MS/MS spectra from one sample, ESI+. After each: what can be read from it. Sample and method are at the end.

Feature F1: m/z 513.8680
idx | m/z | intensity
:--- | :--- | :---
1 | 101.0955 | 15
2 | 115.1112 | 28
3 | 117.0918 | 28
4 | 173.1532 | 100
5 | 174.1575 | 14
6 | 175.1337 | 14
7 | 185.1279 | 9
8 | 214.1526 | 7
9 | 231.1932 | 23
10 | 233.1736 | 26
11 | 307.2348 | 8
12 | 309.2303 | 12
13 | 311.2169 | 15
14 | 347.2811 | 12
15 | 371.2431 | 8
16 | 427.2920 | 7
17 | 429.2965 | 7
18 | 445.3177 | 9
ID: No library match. Formula: undetermined. By mass alone: 117.0918 C6H13O2+. It comes off at 8.0 min.

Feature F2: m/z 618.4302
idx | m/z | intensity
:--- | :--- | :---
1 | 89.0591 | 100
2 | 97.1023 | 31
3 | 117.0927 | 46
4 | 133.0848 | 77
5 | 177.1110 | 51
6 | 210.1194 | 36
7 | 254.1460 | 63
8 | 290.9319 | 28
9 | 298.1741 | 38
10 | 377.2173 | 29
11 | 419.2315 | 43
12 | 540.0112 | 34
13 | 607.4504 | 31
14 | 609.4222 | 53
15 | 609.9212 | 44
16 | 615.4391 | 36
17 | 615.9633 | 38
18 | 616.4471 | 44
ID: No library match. Formula: undetermined. By mass alone: 97.1023 C7H13+, 89.0591 C4H9O2+. Commonly read as 89.0591 (polyethylene glycol unit), though other structures fit. It comes off at 8.0 min.

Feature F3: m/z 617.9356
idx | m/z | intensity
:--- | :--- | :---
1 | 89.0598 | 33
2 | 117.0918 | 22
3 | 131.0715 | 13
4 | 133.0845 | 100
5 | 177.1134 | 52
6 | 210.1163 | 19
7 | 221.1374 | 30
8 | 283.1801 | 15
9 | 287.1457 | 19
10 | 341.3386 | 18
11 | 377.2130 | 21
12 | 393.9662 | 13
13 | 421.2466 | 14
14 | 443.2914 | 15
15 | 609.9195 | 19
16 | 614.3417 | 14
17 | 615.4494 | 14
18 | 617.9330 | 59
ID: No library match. Formula: undetermined. By mass alone: 117.0918 C6H13O2+, 89.0598 C4H9O2+. Commonly read as 89.0598 (polyethylene glycol unit), though other structures fit. It comes off at 8.1 min.

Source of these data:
Sample origin: Homo sapiens
Mass spectrometer: maXis
Preparation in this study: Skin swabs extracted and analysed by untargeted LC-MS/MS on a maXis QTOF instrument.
Clinical group: healthy
Material: skin swab
Dataset: Skin psoriasis molecular cartography study - full data - Subject 1-22
